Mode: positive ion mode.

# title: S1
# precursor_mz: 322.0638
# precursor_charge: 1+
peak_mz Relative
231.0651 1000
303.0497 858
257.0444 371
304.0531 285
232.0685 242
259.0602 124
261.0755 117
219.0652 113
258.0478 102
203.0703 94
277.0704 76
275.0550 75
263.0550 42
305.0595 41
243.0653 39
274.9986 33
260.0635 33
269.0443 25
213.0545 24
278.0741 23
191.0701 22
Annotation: Reads as calcium adduct ion (CaC10H20NO6S+). Estimated probability 0.53. RT 210 s.

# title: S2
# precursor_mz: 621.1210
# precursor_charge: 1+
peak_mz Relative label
301.0683 1000 C14H14NaO6+
257.0786 431 C13H14NaO4+
283.0578 168 C14H12NaO5+
343.0422 119 C15H12NaO8+
302.0717 92
299.0527 80 C14H12NaO6+
258.0818 34
325.0317 32
342.0944 22
Annotation: Ion formula probably C29H26NaO14+. This ion alone may not settle the call. Estimated probability 0.62. RT 210 s.

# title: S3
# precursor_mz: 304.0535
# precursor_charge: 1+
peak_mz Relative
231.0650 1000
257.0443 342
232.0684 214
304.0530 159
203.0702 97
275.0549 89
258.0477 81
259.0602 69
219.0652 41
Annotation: Ion formula probably C15H11O7+. What was isolated is the M+1 isotope of that ion. Estimated probability 0.74. RT 210 s.

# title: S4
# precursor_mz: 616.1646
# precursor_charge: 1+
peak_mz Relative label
303.0499 1000 C15H11O7+
261.0758 804 C14H13O5+
217.0859 233 C13H13O3+
279.0863 143 C14H15O6+
231.0651 133 C13H11O4+
321.0605 130 C15H13O8+
235.0967 122 C13H15O4+
243.0654 98 C14H11O4+
304.0532 85
277.0707 85 C14H13O6+
262.0794 66
257.0441 51 C14H9O5+
233.0804 28
259.0595 28
581.3793 26
84.0809 25
216.1229 23
120.0576 22
Annotation: Ion formula probably C29H30NO14+. This scan alone may not settle the call. Estimated probability 0.77. RT 210 s.

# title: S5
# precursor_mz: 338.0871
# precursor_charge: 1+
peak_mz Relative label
303.0500 1000 C15H11O7+ (H2O + NH3 lost)
231.0653 437 C13H11O4+
211.1119 204
319.1542 195
301.1436 167
229.1224 166
179.1068 157
257.0446 156 C14H9O5+ (CH7NO3 lost)
161.0963 136 C11H13O+
283.1330 105
277.0709 95 C14H13O6+ (CH3NO2 lost)
255.1382 91
123.0442 91 C7H7O2+
304.0535 82
259.0605 65 C14H11O5+ (CH5NO3 lost)
199.1119 65
320.1573 62
73.0285 49 C3H5O2+
302.1468 48
133.1014 46 C10H13+
237.1275 45
119.0856 44 C9H11+
99.0442 44 C5H7O2+
212.1154 42
230.1258 40
259.1330 38
321.1697 36
303.1585 35
265.1221 35
241.1226 35
247.1329 34
285.1490 34
95.0492 34
159.0805 32
273.1484 32
145.1013 31
Annotation: [M+NH4]+ of C15H12O8; a weak lead is alternarian acid, COc1cc(O)c(C(=O)O)c(-c2c(C)cc(C(=O)O)oc2=O)c1 or something close to it. Estimated probability 0.57. RT 210 s.
Possible structures for C15H12O8 [M+NH4]+ (probability): 0.38 alternarian acid, COc1cc(O)c(C(=O)O)c(-c2c(C)cc(C(=O)O)oc2=O)c1; 0.06 COc1cc(O)cc(-c2c(C)cc(C(=O)O)oc2=O)c1C(=O)O; 0.05 COc1cc(O)c2c(=O)oc(C(=O)O)c(C(C)=CC(=O)O)c2c1; 0.03 COc1cc(O)c(C(=O)O)c(-c2c(C)cc(=O)oc2C(=O)O)c1; 0.48 other

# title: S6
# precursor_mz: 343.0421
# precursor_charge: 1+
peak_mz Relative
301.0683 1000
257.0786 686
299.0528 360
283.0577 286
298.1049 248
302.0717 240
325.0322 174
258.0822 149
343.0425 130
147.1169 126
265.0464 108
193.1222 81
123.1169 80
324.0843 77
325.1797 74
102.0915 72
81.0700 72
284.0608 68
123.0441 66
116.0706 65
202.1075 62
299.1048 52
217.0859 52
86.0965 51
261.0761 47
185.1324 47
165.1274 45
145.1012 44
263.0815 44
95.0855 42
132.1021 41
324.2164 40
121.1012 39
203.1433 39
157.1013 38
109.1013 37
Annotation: Ion C15H12NaO8+, likely [M+Na]+ of C15H12O8; structure open. Much of the strong signal is not assigned to this ion. RT 210 s.

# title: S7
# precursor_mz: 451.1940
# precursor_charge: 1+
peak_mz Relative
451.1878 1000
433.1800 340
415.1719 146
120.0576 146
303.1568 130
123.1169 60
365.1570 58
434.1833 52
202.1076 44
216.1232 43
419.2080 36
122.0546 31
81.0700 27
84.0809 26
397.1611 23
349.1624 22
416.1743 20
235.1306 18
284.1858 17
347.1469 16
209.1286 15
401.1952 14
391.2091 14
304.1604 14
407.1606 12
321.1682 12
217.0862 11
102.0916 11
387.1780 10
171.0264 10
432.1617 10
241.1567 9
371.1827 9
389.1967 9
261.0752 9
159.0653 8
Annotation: Neutral losses: 2 H2O to 415.1719. Fragments with one fitting formula: 123.1169 C9H15+, 84.0809 C5H10N+, 81.0700 C6H9+. RT 211 s.

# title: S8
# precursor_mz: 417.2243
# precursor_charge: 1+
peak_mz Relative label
417.2274 1000 precursor
263.1619 322 C14H24NaO3+
245.1513 40 C14H22NaO2+
264.1654 31
399.2147 30 C22H32NaO5+ (H2O lost)
134.0965 20
86.0964 17
185.1650 15
177.0524 15 C8H10NaO3+
188.0706 14
376.0547 13
72.0808 12
277.1409 11
205.0974 10
143.0815 10
216.1229 9
259.1299 9
399.1745 9
58.0655 8
213.1603 8
262.1495 7
304.1648 7
Annotation: Ion C22H34NaO6+, likely [M+Na]+ of C22H34O6; structure open. This scan alone may not settle the call. Estimated probability 0.90. RT 212 s.
Possible structures for C22H34O6 [M+Na]+ (probability): 0.14 Guignardone W, COC1CC(O)C2=C(CC3C(C(C)=CCC(O)C(C)(C)O)CCC3(C)O2)C1=O; 0.86 other

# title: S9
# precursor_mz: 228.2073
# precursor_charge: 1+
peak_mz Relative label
72.0809 1000 C4H10N+
109.1013 978 C8H13+
183.1493 852 C10H19N2O+ (C2H7N lost)
156.1384 710 C9H18NO+ (C3H8N2 lost)
86.0965 610 C5H12N+
67.0544 469 C5H7+
210.1125 427
173.1175 367
211.1122 360
95.0856 332 C7H11+
187.0753 321
81.0699 298 C6H9+
193.1224 298
187.1126 273
183.1171 241
119.0857 222 C9H11+
210.1488 205
201.1276 204
69.0700 190 C5H9+
201.0552 185
159.0806 180
107.0856 178 C8H11+
157.1017 176
83.0856 163 C6H11+
113.9637 162
133.1012 161
93.0700 159 C7H9+
57.0338 154 C3H5O+
185.0968 153
147.1172 151
121.1014 150
145.0651 142
186.1005 139
173.0962 138
85.0646 134 C5H9O+
84.0807 133 C5H10N+
Annotation: Composition C12H26N3O+; not identified further. This scan alone may not settle the call. Estimated probability 0.94. RT 213 s.

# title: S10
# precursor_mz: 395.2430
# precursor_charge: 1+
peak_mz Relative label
241.1225 1000
123.0441 909 C7H7O2+
377.2336 755 C22H33O5+ (H2O lost)
359.1449 605
275.1258 581
327.1957 521 C21H27O3+ (CH8O3 lost)
145.1013 486 C11H13+
205.1588 406 C14H21O+
359.2207 406 C22H31O4+ (2 H2O lost)
109.1013 390 C8H13+
187.1483 369 C14H19+
95.0492 350 C6H7O+
341.2102 323 C22H29O3+ (3 H2O lost)
309.1852 278 C21H25O2+ (CH10O4 lost)
213.1276 272 C15H17O+
95.0856 252 C7H11+
125.0962 239 C8H13O+
155.0704 222 C8H11O3+
71.0493 210 C4H7O+
127.1119 192 C8H15O+
273.1481 186
331.1905 186 C20H27O4+ (C2H8O2 lost)
133.1012 177 C10H13+
107.0857 175 C8H11+
377.1594 173
281.1897 170 C20H25O+
81.0700 164 C6H9+
119.0856 154 C9H11+
89.0597 153
313.1805 151 C20H25O3+ (C2H10O3 lost)
359.1843 149
143.1067 145 C8H15O2+
147.0806 143 C10H11O+
378.2370 138
299.2003 137 C20H27O2+ (C2H8O4 lost)
121.1013 134
Annotation: Ion C22H35O6+, likely [M+H]+ of C22H34O6; structure open. Estimated probability 0.96. RT 213 s.

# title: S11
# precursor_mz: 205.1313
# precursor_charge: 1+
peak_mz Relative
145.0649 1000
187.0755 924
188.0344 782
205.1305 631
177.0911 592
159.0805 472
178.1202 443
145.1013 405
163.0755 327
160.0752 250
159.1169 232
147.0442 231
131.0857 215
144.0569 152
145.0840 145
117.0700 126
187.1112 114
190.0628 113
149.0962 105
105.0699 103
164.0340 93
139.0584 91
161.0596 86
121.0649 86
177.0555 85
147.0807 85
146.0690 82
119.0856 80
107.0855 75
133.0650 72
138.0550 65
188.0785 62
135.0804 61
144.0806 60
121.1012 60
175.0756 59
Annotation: Ion formula probably C10H18N2NaO+. This scan alone may not settle the call. Much of the strong signal is not assigned to this ion. RT 214 s.

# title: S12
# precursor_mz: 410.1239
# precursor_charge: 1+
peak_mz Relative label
392.1131 1000 C22H18NO6+ (H2O lost)
410.1246 367 precursor
393.1160 165
213.1276 115
255.0654 101 C15H11O4+
367.1655 94
227.0705 91 C14H11O3+
95.0856 54 C7H11+
348.1223 54 C21H18NO4+ (CH2O3 lost)
203.0704 51 C12H11O3+
109.1013 42 C8H13+
97.1013 41
85.0285 40 C4H5O2+
377.0859 36
107.0856 36
125.0963 35
347.1850 33
368.1694 30
233.1308 29
175.0755 28
143.1068 28
319.1201 28
145.1013 27
333.0994 26
169.0613 26
95.0492 26
138.0553 25
157.1012 25
214.1308 24
81.0699 23
217.0860 23
123.0441 23
123.0807 22
86.0965 22
161.0600 22
151.0749 21
Annotation: Ion formula probably C22H20NO7+. Estimated probability 0.53. RT 215 s.

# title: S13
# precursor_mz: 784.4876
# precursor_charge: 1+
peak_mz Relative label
89.0598 1000 C4H9O2+ from *CCOCCO
133.0861 637 C6H13O3+ from *CCOCCOCCO
177.1123 219 C8H17O4+ from *CCOCCOCCOCCO
87.0442 205 C4H7O2+
403.2092 80
131.0703 55 C6H11O3+
417.2266 41 C24H33O6+
175.0969 40 C8H15O4+
221.1385 31
90.0632 28
73.0650 28
117.0912 27
107.0704 27
134.0894 25
767.4616 24
283.1751 21
130.0863 20
Annotation: Likely HO-PEG17-OH, OCCOCCOCCOCCOCCOCCOCCOCCOCCOCCOCCOCCOCCOCCOCCOCCOCCO (C34H70O18, [M+NH4]+). Estimated probability 0.86. RT 215 s.
Possible structures for C34H70O18 [M+NH4]+ (probability): 0.86 HO-PEG17-OH, OCCOCCOCCOCCOCCOCCOCCOCCOCCOCCOCCOCCOCCOCCOCCOCCOCCO; 0.14 other

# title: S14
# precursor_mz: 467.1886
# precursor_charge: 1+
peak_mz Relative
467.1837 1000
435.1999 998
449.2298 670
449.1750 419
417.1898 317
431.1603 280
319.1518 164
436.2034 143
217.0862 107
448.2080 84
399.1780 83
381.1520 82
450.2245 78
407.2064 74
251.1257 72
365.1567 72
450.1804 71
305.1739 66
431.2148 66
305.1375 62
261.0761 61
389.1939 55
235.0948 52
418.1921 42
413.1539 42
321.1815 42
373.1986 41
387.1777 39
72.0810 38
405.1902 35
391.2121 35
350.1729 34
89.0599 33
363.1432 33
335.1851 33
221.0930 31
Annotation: Ion formula probably C21H32NaO10+. RT 215 s.

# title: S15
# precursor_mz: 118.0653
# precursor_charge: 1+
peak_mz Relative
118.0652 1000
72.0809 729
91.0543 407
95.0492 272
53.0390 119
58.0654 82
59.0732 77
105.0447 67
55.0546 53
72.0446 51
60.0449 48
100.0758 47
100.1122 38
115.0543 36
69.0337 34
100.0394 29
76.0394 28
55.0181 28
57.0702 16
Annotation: Ion formula probably C8H8N+. RT 216 s.

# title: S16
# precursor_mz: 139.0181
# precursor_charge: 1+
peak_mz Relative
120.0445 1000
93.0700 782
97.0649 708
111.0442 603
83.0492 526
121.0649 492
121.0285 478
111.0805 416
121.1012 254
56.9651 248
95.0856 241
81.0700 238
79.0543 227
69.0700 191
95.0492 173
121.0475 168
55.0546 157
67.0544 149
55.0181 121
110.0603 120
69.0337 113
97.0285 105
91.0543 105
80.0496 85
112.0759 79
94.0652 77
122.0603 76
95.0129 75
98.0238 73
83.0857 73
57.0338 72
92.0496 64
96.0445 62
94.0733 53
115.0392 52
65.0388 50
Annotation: Fragments with one fitting formula: 92.0496 C6H6N+. RT 216 s.

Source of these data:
Species: Alternaria
Mass spectrometer: Q Exactive
Study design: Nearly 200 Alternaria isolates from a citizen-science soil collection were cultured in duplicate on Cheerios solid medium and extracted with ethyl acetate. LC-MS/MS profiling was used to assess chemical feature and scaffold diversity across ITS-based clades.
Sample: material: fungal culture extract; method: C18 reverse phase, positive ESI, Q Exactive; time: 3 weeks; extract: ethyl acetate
Title: Chemical and Genetic Fungal Diversity
Accession: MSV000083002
